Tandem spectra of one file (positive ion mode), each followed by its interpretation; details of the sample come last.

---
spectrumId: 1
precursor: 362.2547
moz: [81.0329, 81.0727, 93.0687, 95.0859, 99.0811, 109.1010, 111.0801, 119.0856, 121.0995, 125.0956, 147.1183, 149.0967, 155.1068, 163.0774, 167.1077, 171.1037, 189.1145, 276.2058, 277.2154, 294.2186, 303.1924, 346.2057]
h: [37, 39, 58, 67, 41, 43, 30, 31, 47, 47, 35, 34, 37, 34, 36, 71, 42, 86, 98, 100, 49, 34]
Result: Best ion formula, uncertain: C18H36NO6+. This scan alone may not settle the call. Retention 173 s.

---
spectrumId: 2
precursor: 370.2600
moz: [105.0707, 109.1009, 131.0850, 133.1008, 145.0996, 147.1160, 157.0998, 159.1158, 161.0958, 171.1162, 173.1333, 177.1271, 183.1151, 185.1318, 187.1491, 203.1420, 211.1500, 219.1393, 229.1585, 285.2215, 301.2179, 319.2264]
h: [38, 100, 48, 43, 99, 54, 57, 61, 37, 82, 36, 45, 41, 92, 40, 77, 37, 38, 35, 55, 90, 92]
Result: Likely formula C20H32O5 ([M+NH4]+, ion C20H36NO5+). Retention 186 s.

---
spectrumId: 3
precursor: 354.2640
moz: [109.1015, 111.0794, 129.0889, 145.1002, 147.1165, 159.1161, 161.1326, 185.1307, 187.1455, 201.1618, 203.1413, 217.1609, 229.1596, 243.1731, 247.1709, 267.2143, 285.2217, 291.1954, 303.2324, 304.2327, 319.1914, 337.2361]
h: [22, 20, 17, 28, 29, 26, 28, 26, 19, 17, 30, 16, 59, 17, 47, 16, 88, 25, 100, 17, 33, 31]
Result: Likely formula C20H32O4 ([M+NH4]+, ion C20H36NO4+). Retention 180 s.

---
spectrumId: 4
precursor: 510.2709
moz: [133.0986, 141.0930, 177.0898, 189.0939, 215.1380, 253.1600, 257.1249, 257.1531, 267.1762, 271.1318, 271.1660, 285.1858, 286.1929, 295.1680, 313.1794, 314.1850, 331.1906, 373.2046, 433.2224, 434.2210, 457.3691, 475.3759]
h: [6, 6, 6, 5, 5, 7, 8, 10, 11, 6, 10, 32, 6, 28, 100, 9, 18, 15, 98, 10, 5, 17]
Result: Likely formula C26H36O9 ([M+NH4]+, ion C26H40NO9+). Retention 176 s.
Peaks: m/z 177.0898 C11H13O2+; m/z 257.1531 C17H21O2+; m/z 271.1318 C17H19O3+; m/z 313.1794 C20H25O3+; m/z 331.1906 C20H27O4+; m/z 433.2224 C24H33O7+ loss of C2H7NO2

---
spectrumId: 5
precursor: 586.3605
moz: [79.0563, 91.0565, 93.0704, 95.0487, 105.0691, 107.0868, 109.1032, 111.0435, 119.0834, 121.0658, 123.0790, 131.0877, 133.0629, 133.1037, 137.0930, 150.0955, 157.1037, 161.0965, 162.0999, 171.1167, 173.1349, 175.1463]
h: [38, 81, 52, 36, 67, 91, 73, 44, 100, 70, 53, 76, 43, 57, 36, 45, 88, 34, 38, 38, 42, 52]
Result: Composition C30H52NO10+; not identified further. This scan alone may not settle the call. Much of the strong signal is not assigned to this ion. Retention 181 s.

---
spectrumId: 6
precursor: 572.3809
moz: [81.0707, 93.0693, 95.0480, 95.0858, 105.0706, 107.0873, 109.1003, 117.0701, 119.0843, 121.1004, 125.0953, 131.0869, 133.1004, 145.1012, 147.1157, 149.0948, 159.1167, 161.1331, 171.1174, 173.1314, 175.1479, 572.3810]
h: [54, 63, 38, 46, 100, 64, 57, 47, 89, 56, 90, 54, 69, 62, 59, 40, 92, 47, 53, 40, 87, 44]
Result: Likely formula C30H50O9 ([M+NH4]+, ion C30H54NO9+). Retention 184 s.
Peaks: m/z 81.0707 C6H9+; m/z 93.0693 C7H9+; m/z 95.0480 C6H7O+; m/z 95.0858 C7H11+; m/z 105.0706 C8H9+; m/z 109.1003 C8H13+; m/z 117.0701 C9H9+; m/z 119.0843 C9H11+; m/z 125.0953 C8H13O+; m/z 145.1012 C11H13+; m/z 147.1157 C11H15+; m/z 149.0948 C10H13O+; m/z 159.1167 C12H15+; m/z 173.1314 C13H17+; m/z 175.1479 C13H19+; m/z 572.3810 C30H54NO9+ (precursor)

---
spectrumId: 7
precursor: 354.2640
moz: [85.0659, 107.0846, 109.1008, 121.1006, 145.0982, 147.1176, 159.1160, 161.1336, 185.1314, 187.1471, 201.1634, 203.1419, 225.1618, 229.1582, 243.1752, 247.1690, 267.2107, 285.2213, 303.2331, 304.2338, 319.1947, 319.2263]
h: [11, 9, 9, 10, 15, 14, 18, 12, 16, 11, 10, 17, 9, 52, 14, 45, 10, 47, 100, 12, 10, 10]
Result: Composition C20H36NO4+; not identified further. This scan alone may not settle the call. Retention 174 s.

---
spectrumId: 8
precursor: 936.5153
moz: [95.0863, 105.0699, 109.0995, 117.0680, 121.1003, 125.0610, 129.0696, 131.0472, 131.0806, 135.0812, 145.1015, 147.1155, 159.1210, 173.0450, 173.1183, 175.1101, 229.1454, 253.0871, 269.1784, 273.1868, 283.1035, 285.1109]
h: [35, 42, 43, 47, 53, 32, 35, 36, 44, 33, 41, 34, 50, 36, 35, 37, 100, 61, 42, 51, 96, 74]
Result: Best ion formula, uncertain: C45H78NO19+. Retention 179 s.

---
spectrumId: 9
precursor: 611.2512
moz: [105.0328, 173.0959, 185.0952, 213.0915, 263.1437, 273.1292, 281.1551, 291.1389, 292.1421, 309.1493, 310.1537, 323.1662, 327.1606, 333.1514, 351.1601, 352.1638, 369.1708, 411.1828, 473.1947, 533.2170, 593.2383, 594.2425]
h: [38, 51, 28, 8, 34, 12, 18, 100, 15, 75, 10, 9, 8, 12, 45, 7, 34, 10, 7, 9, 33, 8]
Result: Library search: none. Ranked ion formulas (unconfirmed): C28H44NaO11S+ (97% of fragment height). The first would be C28H44O11S as [M+Na]+. Assuming C28H44NaO11S+: main product ions: 593.2383 C28H42NaO10S+, 473.1947 C24H34NaO6S+, 323.1662 C18H27O3S+, 291.1389 C15H24NaO2S+, 263.1437 C14H24NaOS+, 185.0952 C13H13O+, 173.0959 C12H13O+, 105.0328 C7H5O+. Precursor loses H2O to 593.2383. Retention 182 s.

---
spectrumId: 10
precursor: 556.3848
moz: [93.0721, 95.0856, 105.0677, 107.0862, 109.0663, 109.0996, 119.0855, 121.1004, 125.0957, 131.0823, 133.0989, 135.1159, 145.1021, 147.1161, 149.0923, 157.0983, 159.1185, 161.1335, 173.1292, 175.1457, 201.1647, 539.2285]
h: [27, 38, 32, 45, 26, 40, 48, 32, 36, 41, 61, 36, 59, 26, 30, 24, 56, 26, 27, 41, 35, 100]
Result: Composition C30H54NO8+; not identified further. This scan alone may not settle the call. Much of the strong signal is not assigned to this ion. Retention 180 s.

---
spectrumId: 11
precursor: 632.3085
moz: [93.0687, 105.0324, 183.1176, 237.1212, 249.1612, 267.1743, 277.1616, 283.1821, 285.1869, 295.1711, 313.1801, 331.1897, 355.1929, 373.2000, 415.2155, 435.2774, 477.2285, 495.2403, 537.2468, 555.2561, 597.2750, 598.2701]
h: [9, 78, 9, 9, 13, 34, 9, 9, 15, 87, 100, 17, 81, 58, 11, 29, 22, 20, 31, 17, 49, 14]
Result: Composition C33H46NO11+; not identified further. This scan alone may not settle the call. Retention 187 s.
Peaks: m/z 93.0687 C7H9+; m/z 105.0324 C7H5O+; m/z 267.1743 C19H23O+; m/z 313.1801 C20H25O3+; m/z 331.1897 C20H27O4+; m/z 373.2000 C22H29O5+; m/z 415.2155 C17H35O11+; m/z 435.2774 C28H37NO3+•; m/z 495.2403 C32H33NO4+•; m/z 537.2468 C31H37O8+ loss of C2H9NO3; m/z 555.2561 C31H39O9+ loss of C2H7NO2

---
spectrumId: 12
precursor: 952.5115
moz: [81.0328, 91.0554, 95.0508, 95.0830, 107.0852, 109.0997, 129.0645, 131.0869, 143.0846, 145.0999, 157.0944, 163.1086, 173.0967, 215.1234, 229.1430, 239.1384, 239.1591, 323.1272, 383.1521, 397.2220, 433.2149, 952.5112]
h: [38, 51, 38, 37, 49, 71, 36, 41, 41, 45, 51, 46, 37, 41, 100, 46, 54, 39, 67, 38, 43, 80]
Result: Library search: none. No confident formula. Small ions: 143.0846 C11H11+, 107.0852 C8H11+. Retention 176 s.

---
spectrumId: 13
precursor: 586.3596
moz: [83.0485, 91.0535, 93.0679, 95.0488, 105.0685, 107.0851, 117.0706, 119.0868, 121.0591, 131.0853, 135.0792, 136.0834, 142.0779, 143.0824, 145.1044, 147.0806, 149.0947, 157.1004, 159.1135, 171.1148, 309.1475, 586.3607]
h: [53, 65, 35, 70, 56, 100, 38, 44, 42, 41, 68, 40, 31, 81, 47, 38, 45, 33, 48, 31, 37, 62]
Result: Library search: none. No confident formula. Small ions: 157.1004 C12H13+, 131.0853 C10H11+, 107.0851 C8H11+, 95.0488 C6H7O+, 91.0535 C7H7+. Commonly read as 91.0535 (benzyl or tropylium), though other structures fit. Retention 178 s.

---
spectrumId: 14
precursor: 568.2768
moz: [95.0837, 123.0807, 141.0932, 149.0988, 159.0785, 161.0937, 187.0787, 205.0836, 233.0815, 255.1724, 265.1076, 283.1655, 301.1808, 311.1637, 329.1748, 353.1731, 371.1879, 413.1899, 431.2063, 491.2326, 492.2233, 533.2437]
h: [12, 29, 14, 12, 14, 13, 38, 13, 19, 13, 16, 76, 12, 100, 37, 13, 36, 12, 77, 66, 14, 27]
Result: Best ion formula, uncertain: C28H42NO11+. This scan alone may not settle the call. Retention 174 s.
Peaks: m/z 123.0807 C8H11O+; m/z 265.1076 C14H17O5+; m/z 301.1808 C22H23N+•; m/z 311.1637 C20H23O3+; m/z 329.1748 C20H25O4+; m/z 371.1879 C25H25NO2+•; m/z 431.2063 C24H31O7+; m/z 491.2326 C22H37NO11+•; m/z 492.2233 C25H34NO9+ loss of C3H8O2

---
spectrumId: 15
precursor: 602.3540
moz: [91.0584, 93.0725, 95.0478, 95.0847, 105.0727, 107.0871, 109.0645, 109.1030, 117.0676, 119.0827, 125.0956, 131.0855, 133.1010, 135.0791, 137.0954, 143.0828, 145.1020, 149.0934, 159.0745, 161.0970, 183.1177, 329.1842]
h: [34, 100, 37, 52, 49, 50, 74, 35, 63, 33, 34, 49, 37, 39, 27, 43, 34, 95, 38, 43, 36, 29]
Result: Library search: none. No confident formula. Small ions: 131.0855 C10H11+, 109.0645 C7H9O+, 95.0847 C7H11+. Retention 179 s.

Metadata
Species: Euphorbia segetalis
Instrument: Maxis II q-TOF
Study design: Untargeted LC-MS/MS profiling of various Euphorbia species and plant parts (stems, trunks, pools) with QC and solvent blank runs. The design compares species, with no intervention.
Preparation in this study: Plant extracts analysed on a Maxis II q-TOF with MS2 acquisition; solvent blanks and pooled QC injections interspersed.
Project: Various plant parts
